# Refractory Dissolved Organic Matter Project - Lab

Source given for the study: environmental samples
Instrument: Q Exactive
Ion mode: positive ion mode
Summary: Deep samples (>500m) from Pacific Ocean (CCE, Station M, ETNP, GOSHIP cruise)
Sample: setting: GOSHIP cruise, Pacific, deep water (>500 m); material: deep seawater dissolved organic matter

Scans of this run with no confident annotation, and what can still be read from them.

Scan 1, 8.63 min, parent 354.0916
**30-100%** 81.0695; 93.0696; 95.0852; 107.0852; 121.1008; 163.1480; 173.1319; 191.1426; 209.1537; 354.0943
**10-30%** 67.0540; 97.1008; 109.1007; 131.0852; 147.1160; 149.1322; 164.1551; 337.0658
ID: Small ions: 149.1322 C11H17+, 147.1160 C11H15+, 131.0852 C10H11+, 121.1008 C9H13+, 109.1007 C8H13+, 107.0852 C8H11+, 97.1008 C7H13+, 95.0852 C7H11+, 93.0696 C7H9+, 81.0695 C6H9+, 67.0540 C5H7+. Tentative formulas, best first: C16H21NO4PS+ (87% of fragment height); C17H21ClNO3S+ (91% of fragment height).

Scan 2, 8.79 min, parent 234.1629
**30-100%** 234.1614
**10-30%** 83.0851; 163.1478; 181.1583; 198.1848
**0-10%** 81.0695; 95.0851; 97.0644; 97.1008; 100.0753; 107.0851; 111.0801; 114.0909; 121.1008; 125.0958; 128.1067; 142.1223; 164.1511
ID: Losses from the precursor: HCl to 198.1848. Small ions: 163.1478 C12H19+, 142.1223 C8H16NO+, 128.1067 C7H14NO+, 114.0909 C6H12NO+, 100.0753 C5H10NO+, 97.1008 C7H13+, 83.0851 C6H11+.

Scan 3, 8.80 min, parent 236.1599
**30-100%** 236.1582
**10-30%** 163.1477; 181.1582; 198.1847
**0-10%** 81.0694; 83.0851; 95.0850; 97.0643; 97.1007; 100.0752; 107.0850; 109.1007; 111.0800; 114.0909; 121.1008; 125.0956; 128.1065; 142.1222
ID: Small ions: 163.1477 C12H19+, 142.1222 C8H16NO+, 128.1065 C7H14NO+, 125.0956 C8H13O+, 114.0909 C6H12NO+, 111.0800 C7H11O+, 109.1007 C8H13+, 100.0752 C5H10NO+, 97.1007 C7H13+, 97.0643 C6H9O+, 95.0850 C7H11+, 83.0851 C6H11+, 81.0694 C6H9+.

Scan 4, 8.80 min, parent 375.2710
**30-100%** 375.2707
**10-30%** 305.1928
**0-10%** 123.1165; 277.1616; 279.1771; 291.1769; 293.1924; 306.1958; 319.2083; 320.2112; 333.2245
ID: Losses from the precursor: C4H8 to 319.2083. Tentative formulas, best first: C24H39OS+ (88% of fragment height). Assuming C24H39OS+: fragments: 319.2083 C20H31OS+, 305.1928 C19H29OS+, 279.1771 C17H27OS+, 277.1616 C17H25OS+, 123.1165 C9H15+.

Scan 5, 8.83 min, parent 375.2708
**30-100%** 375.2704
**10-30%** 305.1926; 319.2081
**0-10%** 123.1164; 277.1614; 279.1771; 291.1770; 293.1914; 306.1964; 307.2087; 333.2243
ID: Losses from the precursor: C4H8 to 319.2081. Tentative formulas, best first: C24H39OS+ (95% of fragment height). Assuming C24H39OS+: assigned ions: 319.2081 C20H31OS+, 305.1926 C19H29OS+, 279.1771 C17H27OS+, 123.1164 C9H15+.

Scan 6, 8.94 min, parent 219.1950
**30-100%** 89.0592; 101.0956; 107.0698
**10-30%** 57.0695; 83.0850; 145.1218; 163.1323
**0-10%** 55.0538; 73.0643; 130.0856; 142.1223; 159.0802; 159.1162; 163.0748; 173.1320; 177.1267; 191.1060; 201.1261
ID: [M+H]+ of C12H26O3, probably 1-[2-(2-butoxyethoxy)ethoxy]butane, CCCCOCCOCCOCCCC. Class: Organooxygen compounds. Estimated probability 0.72.
Peak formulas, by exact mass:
55.0538: C4H7+
57.0695: C4H9+
83.0850: C6H11+
101.0956: C6H13O+
107.0698: C4H11O3+
145.1218: C8H17O2+ (C4H10O lost)
163.1323: C8H19O3+ (C4H8 lost)
Candidates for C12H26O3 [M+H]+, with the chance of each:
1-[2-(2-butoxyethoxy)ethoxy]butane, CCCCOCCOCCOCCCC: 0.72
other: 0.28

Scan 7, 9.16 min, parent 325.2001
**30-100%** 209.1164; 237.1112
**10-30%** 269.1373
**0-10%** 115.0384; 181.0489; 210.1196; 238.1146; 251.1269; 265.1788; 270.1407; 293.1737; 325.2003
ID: C18H29O5+; most likely C18H28O5 as [M+H]+. No structure assigned. Estimated probability 0.82.
Peak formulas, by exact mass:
209.1164: C12H17O3+
237.1112: C13H17O4+ (C5H12O lost)
269.1373: C14H21O5+ (C4H8 lost)
325.2003: precursor

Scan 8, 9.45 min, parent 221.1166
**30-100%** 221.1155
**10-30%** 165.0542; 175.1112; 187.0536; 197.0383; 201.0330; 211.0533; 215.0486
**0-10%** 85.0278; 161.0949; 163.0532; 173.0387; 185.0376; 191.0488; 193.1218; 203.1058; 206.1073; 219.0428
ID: Ion formula C13H17O3+; adduct and structure open. This scan alone may not settle the call.

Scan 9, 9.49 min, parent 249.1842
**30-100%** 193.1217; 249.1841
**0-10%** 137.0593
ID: C16H25O2+; most likely C16H24O2 as [M+H]+. No structure assigned. Estimated probability 0.78.
Peak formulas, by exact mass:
193.1217: C12H17O2+ (C4H8 lost)
249.1841: precursor
Candidates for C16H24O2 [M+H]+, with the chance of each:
3',5'-Bis(tert-butyl)-4'-hydroxyacetophenone, CC(=O)c1cc(C(C)(C)C)c(O)c(C(C)(C)C)c1: 0.33
other: 0.67

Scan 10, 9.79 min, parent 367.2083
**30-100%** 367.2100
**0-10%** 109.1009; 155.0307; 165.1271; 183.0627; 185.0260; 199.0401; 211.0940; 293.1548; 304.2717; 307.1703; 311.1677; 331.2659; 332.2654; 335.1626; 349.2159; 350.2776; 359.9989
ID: Small ions: 165.1271 C11H17O+, 109.1009 C8H13+.

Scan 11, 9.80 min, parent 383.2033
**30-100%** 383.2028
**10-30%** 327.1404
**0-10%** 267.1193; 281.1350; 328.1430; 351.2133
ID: Tentatively Tributyl citrate, CCCCOC(=O)CC(O)(CC(=O)OCCCC)C(=O)OCCCC or a related isomer (C18H32O7, [M+Na]+). Class: Carboxylic acids and derivatives. Estimated probability 0.64.
Peak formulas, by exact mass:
267.1193: C12H20NaO5+
281.1350: C13H22NaO5+
327.1404: C14H24NaO7+ (C4H8 lost)
383.2028: precursor
Candidates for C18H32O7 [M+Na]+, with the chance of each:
Tributyl citrate, CCCCOC(=O)CC(O)(CC(=O)OCCCC)C(=O)OCCCC: 0.32
C#CCOCCOCCOCCOCCOCCC(=O)OC(C)(C)C: 0.07
tributan-2-yl 2-hydroxypropane-1,2,3-tricarboxylate, CCC(C)OC(=O)CC(O)(CC(=O)OC(C)CC)C(=O)OC(C)CC: 0.04
other: 0.57

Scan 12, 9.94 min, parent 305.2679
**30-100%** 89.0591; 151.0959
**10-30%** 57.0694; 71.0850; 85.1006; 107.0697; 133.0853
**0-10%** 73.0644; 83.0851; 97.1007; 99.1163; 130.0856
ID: Likely 2-[2-(2-undecoxyethoxy)ethoxy]ethanol, CCCCCCCCCCCOCCOCCOCCO or a close isomer (C17H36O4, [M+H]+). Class: Organooxygen compounds. Estimated probability 0.71.
Peak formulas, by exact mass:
57.0694: C4H9+
71.0850: C5H11+
85.1006: C6H13+
107.0697: C4H11O3+
151.0959: C6H15O4+
Candidates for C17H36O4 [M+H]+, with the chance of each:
2-[2-(2-undecoxyethoxy)ethoxy]ethanol, CCCCCCCCCCCOCCOCCOCCO: 0.71
2-[2-[2-(2-methyldecoxy)ethoxy]ethoxy]ethanol, CCCCCCCCC(C)COCCOCCOCCO: 0.04
other: 0.25

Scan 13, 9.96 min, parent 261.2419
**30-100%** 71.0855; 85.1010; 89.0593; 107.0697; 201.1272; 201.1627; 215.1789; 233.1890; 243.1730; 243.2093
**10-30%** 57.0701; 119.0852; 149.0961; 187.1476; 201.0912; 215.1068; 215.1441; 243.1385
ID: Ion formula C15H33O3+; adduct and structure open. This scan alone may not settle the call.

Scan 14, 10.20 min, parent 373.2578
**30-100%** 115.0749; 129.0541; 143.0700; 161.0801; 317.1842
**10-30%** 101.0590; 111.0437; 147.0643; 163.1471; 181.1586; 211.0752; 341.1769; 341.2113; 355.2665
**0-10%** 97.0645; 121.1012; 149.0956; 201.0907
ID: Tentative composition C20H37O6+. Estimated probability 0.85.
Peak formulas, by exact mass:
97.0645: C6H9O+
101.0590: C5H9O2+
111.0437: C6H7O2+
115.0749: C6H11O2+
121.1012: C9H13+
129.0541: C6H9O3+
143.0700: C7H11O3+
147.0643: C6H11O4+
149.0956: C10H13O+
161.0801: C7H13O4+
163.1471: C12H19+
181.1586: C12H21O+
201.0907: C13H13O2+

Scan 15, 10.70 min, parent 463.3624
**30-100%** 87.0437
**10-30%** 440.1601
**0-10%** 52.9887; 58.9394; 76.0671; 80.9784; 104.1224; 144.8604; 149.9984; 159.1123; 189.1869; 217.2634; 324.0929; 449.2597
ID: Tentative composition C25H51O7+. This scan alone may not settle the call. Estimated probability 0.79.
Peak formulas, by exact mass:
87.0437: C4H7O2+

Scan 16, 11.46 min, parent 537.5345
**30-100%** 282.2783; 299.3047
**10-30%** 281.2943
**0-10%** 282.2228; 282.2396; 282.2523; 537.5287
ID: Likely N-[2-(hexadecanoylamino)ethyl]hexadecanamide, CCCCCCCCCCCCCCCC(=O)NCCNC(=O)CCCCCCCCCCCCCCC or a close isomer (C34H68N2O2, [M+H]+). Estimated probability 0.73.
Peak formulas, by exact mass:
281.2943: C18H37N2+
282.2783: C18H36NO+
299.3047: C18H39N2O+
537.5287: precursor
Candidates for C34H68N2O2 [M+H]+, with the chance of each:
N-[2-(hexadecanoylamino)ethyl]hexadecanamide, CCCCCCCCCCCCCCCC(=O)NCCNC(=O)CCCCCCCCCCCCCCC: 0.73
2-hexyl-N-[2-(2-hexyldecanoylamino)ethyl]decanamide, CCCCCCCCC(CCCCCC)C(=O)NCCNC(=O)C(CCCCCC)CCCCCCCC: 0.04
other: 0.23

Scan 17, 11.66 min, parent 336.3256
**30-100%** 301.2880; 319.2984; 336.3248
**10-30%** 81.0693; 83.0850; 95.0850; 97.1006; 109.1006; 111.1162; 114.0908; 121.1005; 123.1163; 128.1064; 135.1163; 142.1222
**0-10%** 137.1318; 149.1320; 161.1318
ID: Ion formula C22H42NO+; adduct and structure open. Estimated probability 0.99.
Peak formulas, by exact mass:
81.0693: C6H9+
83.0850: C6H11+
95.0850: C7H11+
97.1006: C7H13+
109.1006: C8H13+
111.1162: C8H15+
114.0908: C6H12NO+
121.1005: C9H13+
123.1163: C9H15+
128.1064: C7H14NO+
135.1163: C10H15+
137.1318: C10H17+
142.1222: C8H16NO+
149.1320: C11H17+
161.1318: C12H17+
301.2880: C22H37+ (H2O + NH3 lost)
319.2984: C22H39O+ (NH3 lost)
336.3248: precursor

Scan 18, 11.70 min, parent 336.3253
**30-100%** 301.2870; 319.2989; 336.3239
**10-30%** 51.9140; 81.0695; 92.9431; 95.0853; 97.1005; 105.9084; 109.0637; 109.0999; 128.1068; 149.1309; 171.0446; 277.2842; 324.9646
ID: Ion formula C22H42NO+; adduct and structure open. Estimated probability 0.99.
Peak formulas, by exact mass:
81.0695: C6H9+
95.0853: C7H11+
97.1005: C7H13+
109.0637: C7H9O+
109.0999: C8H13+
128.1068: C7H14NO+
149.1309: C11H17+
301.2870: C22H37+ (H2O + NH3 lost)
319.2989: C22H39O+ (NH3 lost)
336.3239: precursor

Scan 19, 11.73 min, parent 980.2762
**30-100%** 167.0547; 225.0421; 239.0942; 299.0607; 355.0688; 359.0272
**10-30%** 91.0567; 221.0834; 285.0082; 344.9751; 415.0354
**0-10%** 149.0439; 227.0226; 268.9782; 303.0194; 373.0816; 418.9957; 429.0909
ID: Reads as siloxane background ion. Estimated probability 0.95.

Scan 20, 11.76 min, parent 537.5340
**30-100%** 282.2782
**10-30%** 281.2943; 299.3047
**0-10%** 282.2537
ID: Likely N-[2-(hexadecanoylamino)ethyl]hexadecanamide, CCCCCCCCCCCCCCCC(=O)NCCNC(=O)CCCCCCCCCCCCCCC or a close isomer (C34H68N2O2, [M+H]+). Estimated probability 0.73.
Peak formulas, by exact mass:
281.2943: C18H37N2+
282.2782: C18H36NO+
299.3047: C18H39N2O+
Candidates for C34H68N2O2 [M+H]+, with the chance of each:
N-[2-(hexadecanoylamino)ethyl]hexadecanamide, CCCCCCCCCCCCCCCC(=O)NCCNC(=O)CCCCCCCCCCCCCCC: 0.73
2-hexyl-N-[2-(2-hexyldecanoylamino)ethyl]decanamide, CCCCCCCCC(CCCCCC)C(=O)NCCNC(=O)C(CCCCCC)CCCCCCCC: 0.04
other: 0.23

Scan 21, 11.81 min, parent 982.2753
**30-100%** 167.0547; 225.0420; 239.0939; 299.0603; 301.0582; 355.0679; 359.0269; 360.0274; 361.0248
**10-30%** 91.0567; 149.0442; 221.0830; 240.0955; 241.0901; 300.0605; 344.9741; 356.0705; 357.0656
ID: Reads as siloxane background ion. Estimated probability 0.95.

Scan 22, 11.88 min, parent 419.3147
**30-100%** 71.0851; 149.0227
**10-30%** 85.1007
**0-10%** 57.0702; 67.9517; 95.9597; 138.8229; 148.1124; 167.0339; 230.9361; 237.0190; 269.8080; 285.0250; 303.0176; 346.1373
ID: Tentative formulas, best first: C26H43O4+ (62% of fragment height). The first would be C26H42O4 as [M+H]+. Assuming C26H43O4+: peaks explained: 149.0227 C8H5O3+, 85.1007 C6H13+, 71.0851 C5H11+, 57.0702 C4H9+. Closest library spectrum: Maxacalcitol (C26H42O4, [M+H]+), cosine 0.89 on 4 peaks; too weak to name it.

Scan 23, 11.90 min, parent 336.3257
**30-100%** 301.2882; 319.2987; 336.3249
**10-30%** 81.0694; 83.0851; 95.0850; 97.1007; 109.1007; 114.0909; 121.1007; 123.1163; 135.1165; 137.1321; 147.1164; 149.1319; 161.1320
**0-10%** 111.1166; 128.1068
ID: Ion formula C22H42NO+; adduct and structure open. Estimated probability 0.99.
Peak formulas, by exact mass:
81.0694: C6H9+
83.0851: C6H11+
95.0850: C7H11+
97.1007: C7H13+
109.1007: C8H13+
111.1166: C8H15+
114.0909: C6H12NO+
121.1007: C9H13+
123.1163: C9H15+
128.1068: C7H14NO+
135.1165: C10H15+
137.1321: C10H17+
147.1164: C11H15+
149.1319: C11H17+
161.1320: C12H17+
301.2882: C22H37+ (H2O + NH3 lost)
319.2987: C22H39O+ (NH3 lost)
336.3249: precursor

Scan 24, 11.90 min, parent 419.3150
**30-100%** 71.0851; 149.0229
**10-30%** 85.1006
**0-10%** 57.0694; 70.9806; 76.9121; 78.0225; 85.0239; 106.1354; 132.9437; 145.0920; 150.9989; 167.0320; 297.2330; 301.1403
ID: Tentative formulas, best first: C26H43O4+ (61% of fragment height). The first would be C26H42O4 as [M+H]+. Assuming C26H43O4+: fragments: 149.0229 C8H5O3+, 85.1006 C6H13+, 71.0851 C5H11+, 57.0694 C4H9+. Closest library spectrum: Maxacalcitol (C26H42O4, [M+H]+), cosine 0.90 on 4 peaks; too weak to name it.

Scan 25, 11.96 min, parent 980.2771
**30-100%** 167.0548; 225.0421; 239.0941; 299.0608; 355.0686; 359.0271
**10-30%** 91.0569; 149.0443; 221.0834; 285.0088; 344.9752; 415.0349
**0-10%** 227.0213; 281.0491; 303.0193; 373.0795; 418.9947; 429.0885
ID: Reads as siloxane background ion. Estimated probability 0.95.
